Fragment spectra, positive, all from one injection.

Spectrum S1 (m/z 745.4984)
745.4984:73(precursor) 573.4807:9 551.5141:10 346.8352:8 295.2198:8 213.1510:11 203.1275:10(C10H19O4+) 195.0012:100(C3H9NaO6P+) 194.9634:10 95.0868:9(C7H11+)
What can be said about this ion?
Likely formula C38H75O10P ([M+Na]+, ion C38H75NaO10P+). Class: Glycerophospholipids. Estimated probability 0.72. It comes off at 8.1 min.

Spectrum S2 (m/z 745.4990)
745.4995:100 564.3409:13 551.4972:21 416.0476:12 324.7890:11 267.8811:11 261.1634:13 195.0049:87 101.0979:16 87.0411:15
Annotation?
Ion formula probably C38H75NaO10P+. Class: Glycerophospholipids. Estimated probability 0.65. It comes off at 7.9 min.

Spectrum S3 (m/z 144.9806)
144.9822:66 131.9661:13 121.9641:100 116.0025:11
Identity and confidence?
Ion formula probably C2H7ClO3P+. Some main peaks are unassigned, so the spectrum may be mixed. It comes off at 7.6 min.

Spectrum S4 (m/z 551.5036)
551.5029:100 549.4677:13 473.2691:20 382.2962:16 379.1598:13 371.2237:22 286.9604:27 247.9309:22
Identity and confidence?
Ion formula probably C36H63N4+. It comes off at 7.9 min.

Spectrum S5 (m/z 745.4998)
745.4902:100(precursor) 703.3335:7 630.6564:9 552.5097:12 551.5049:11 385.2301:8 261.1600:9 247.1638:7(C14H24NaO2+) 196.0085:9 194.9989:80
Best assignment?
Likely formula C38H75O10P ([M+Na]+, ion C38H75NaO10P+). Class: Glycerophospholipids. Estimated probability 0.72. It comes off at 8.0 min.

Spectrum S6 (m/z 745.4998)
745.4995:71(precursor) 551.4917:21 497.0993:11 468.8794:10 377.1716:10 216.1895:19 198.9010:10 194.9996:100 159.1374:12(C9H19O2+) 87.0469:18
What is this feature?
Likely formula C38H75O10P ([M+Na]+, ion C38H75NaO10P+). Class: Glycerophospholipids. Estimated probability 0.84. It comes off at 8.1 min.

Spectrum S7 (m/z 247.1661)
247.1683:74(precursor) 206.1457:26 189.1062:7 178.8793:5 125.0896:5 124.0867:100(C6H10N3+) 80.9538:18
What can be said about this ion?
Ion formula C12H19N6+; adduct and structure open. A better scan would help confirm this. Estimated probability 0.96. It comes off at 8.3 min.

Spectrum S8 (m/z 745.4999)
745.4973:100(precursor) 573.4955:11(C34H70O4P+) 416.7711:7 311.1478:5 284.0379:6 279.0584:7 196.0046:12 195.0032:68 124.1176:7 95.0796:5
Identity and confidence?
Ion formula probably C38H75NaO10P+. It comes off at 8.3 min.

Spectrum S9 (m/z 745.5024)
745.5064:67(precursor) 552.5167:14 551.4991:20 363.0071:9 284.9153:10 284.8448:13 226.9718:11 215.1752:9 195.0032:100(C5H8O6P+) 87.0410:12
Identity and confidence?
Ion formula probably C40H74O10P+. It comes off at 8.0 min.

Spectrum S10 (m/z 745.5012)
745.5054:60 715.5252:6 552.5107:10 551.4952:20 327.2844:9(C20H39O3+) 237.1124:13(C13H17O4+) 220.9964:11 198.8598:7 195.0018:100(C3H9NaO6P+) 149.9399:6
Annotation?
Likely formula C38H75O10P ([M+Na]+, ion C38H75NaO10P+). Class: Glycerophospholipids. Estimated probability 0.88. It comes off at 7.7 min.

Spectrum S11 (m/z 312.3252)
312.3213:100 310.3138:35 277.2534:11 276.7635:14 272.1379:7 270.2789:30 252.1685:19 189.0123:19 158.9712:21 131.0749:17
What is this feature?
Ion formula C20H42NO+; adduct and structure open. A better scan would help confirm this. It comes off at 8.1 min.

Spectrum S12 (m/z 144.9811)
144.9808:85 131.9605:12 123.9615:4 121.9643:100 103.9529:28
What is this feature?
Likely inorganic or metal-containing ion. Estimated probability 0.80. It comes off at 8.1 min.

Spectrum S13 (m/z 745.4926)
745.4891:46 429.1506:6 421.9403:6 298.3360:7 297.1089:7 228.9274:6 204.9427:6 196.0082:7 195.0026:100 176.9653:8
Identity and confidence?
Ion formula probably C38H75NaO10P+. It comes off at 7.8 min.

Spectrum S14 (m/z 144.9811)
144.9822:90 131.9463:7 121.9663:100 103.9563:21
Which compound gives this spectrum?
Ion formula probably C5H2N2NaS+. A better scan would help confirm this. Some main peaks are unassigned, so the spectrum may be mixed. It comes off at 7.7 min.

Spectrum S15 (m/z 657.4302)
545.3145:100(C31H45O8+) 527.2961:29(C31H43O7+) 489.2454:90(C27H37O8+) 471.2318:27(C27H35O7+) 433.1871:61(C23H29O8+) 324.1949:32 323.1859:75(C18H27O5+) 267.1206:73(C14H19O5+) 259.1692:43(C17H23O2+) 163.1081:44
Annotation?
[M+H]+ of C39H60O8; best candidate, uncertain: CC(C)(C)c1cc(CCC(=O)OCC(CO)(CO)COC(=O)CCc2cc(C(C)(C)C)c(O)c(C(C)(C)C)c2)cc(C(C)(C)C)c1O. Class: Benzene and substituted derivatives. A better scan would help confirm this. Estimated probability 0.54. It comes off at 7.4 min.
Possible structures for C39H60O8 [M+H]+ (probability): CC(C)(C)c1cc(CCC(=O)OCC(CO)(CO)COC(=O)CCc2cc(C(C)(C)C)c(O)c(C(C)(C)C)c2)cc(C(C)(C)C)c1O, p=54%; CC(C)(C)c1cc(CCC(=O)OCC(C)(COC(=O)CCc2cc(C(C)(C)C)c(O)c(C(C)(C)C)c2)C(O)O)cc(C(C)(C)C)c1O, p=3%; none of these, p=43%

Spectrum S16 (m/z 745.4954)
745.5047:100(precursor) 743.3651:8 643.4420:9 573.4993:9(C34H70O4P+) 551.5092:22 496.3455:8 493.4107:30 196.0093:10 194.9978:55 176.9966:10
Best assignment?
Ion formula probably C38H75NaO10P+. It comes off at 8.3 min.

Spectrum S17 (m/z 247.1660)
247.1687:71 165.1181:7 124.9711:3 124.1487:4 124.0853:100(C6H10N3+)
Annotation?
Ion formula probably C12H19N6+. A better scan would help confirm this. Estimated probability 0.89. It comes off at 7.8 min.

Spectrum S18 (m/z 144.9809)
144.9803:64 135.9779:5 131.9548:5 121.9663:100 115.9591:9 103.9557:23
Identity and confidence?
Likely inorganic or metal-containing ion. Estimated probability 0.80. It comes off at 8.1 min.

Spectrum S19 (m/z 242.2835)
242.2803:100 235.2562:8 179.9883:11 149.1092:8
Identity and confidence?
Ion formula C16H36N+; adduct and structure open. It comes off at 7.5 min.

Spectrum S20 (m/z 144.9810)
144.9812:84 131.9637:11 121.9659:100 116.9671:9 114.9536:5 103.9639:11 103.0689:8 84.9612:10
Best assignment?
Ion formula C5H2N2NaS+; adduct and structure open. A better scan would help confirm this. Some main peaks are unassigned, so the spectrum may be mixed. It comes off at 7.6 min.

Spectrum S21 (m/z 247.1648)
189.1103:5 165.1134:10(C8H13N4+) 148.0797:6 124.0876:100(C6H10N3+) 91.9273:18
Which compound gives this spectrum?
Ion formula C12H19N6+; adduct and structure open. A better scan would help confirm this. Estimated probability 0.92. It comes off at 7.8 min.

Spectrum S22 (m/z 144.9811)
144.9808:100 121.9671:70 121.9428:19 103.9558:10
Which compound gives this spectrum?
Ion formula probably C2H7ClO3P+. It comes off at 7.9 min.

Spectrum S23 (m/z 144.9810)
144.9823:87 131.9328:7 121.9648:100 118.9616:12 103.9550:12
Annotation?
Ion formula probably C2H7ClO3P+. Some main peaks are unassigned, so the spectrum may be mixed. It comes off at 7.6 min.

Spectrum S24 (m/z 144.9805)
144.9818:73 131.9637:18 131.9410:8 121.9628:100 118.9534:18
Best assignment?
Ion formula probably C2H7ClO3P+. A better scan would help confirm this. Some main peaks are unassigned, so the spectrum may be mixed. It comes off at 7.5 min.

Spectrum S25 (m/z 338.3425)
338.3422:100(precursor) 321.3231:9 303.3031:5(C22H39+) 296.2977:6 156.1391:7(C9H18NO+) 135.1140:7 111.0791:10(C7H11O+) 109.0998:15(C8H13+) 107.0837:6(C8H11+) 97.1015:8(C7H13+)
Identity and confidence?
Tentatively the lipid FA 22:1 amide (C22H43NO, [M+H]+). Estimated probability 0.59. It comes off at 8.4 min.

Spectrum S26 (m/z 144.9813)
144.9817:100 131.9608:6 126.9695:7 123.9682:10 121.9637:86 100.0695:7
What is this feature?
Ion formula probably C2H7ClO3P+. It comes off at 7.8 min.

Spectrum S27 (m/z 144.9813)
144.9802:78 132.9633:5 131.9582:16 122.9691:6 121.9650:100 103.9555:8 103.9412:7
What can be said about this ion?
Likely inorganic or metal-containing ion. Estimated probability 0.80. It comes off at 8.3 min.

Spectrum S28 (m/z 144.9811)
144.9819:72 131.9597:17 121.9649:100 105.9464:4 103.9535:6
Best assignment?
Likely inorganic or metal-containing ion. Estimated probability 0.80. It comes off at 8.2 min.

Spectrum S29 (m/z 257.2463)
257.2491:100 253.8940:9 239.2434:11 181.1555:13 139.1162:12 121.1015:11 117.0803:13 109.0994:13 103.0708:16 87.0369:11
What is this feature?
Ion formula C16H33O2+; adduct and structure open. A better scan would help confirm this. It comes off at 7.7 min.

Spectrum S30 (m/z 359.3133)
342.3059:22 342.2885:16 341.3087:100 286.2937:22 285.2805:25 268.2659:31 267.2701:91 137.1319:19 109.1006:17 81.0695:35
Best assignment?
Ion formula C21H43O4+; adduct and structure open. A better scan would help confirm this. Some main peaks are unassigned, so the spectrum may be mixed. It comes off at 7.9 min.

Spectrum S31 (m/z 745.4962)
745.4935:56(precursor) 573.4766:16 551.5011:29 496.3053:15 327.2911:11(C20H39O3+) 196.0043:13 195.0021:100(C3H9NaO6P+) 97.1010:15(C7H13+) 95.0858:13(C7H11+) 87.0333:11
Best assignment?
Likely formula C38H75O10P ([M+Na]+, ion C38H75NaO10P+). Class: Glycerophospholipids. Estimated probability 0.79. It comes off at 8.1 min.

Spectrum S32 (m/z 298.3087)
298.3094:100(precursor) 275.2605:5 257.2627:11 257.2383:8 256.2615:55(C16H34NO+) 239.2309:3 185.1044:4 184.8831:4 173.1315:7 139.1497:6
Best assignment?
Likely formula C19H39NO ([M+H]+, ion C19H40NO+). Estimated probability 0.79. It comes off at 8.0 min.
Possible structures for C19H39NO [M+H]+ (probability): Hexadecanoic acid propylamide, CCCCCCCCCCCCCCCC(=O)NCCC, p=20%; Palmitoylisopropylamide, CCCCCCCCCCCCCCCC(=O)NC(C)C, p=5%; none of these, p=75%

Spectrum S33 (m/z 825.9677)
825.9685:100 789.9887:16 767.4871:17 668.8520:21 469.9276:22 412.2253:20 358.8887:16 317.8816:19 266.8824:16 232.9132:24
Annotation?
Precursor loses HCl to 789.9887. No confident formula. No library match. It comes off at 8.3 min.

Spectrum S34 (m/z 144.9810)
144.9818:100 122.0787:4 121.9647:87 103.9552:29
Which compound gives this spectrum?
Ion formula probably C5H2N2NaS+. A better scan would help confirm this. It comes off at 7.8 min.

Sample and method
Species: Staphylococcus aureus
Instrument: maXis
Study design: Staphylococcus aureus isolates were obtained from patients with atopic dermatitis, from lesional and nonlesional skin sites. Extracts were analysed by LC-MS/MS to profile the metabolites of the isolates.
Run details: clinical group: atopic dermatitis; extract: ethyl acetate/methanol 50/50, SPE Oasis HLB; material: bacterial isolate extract
Dataset: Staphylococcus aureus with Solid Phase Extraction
Tags: metabolomics, LC-MS
Accession: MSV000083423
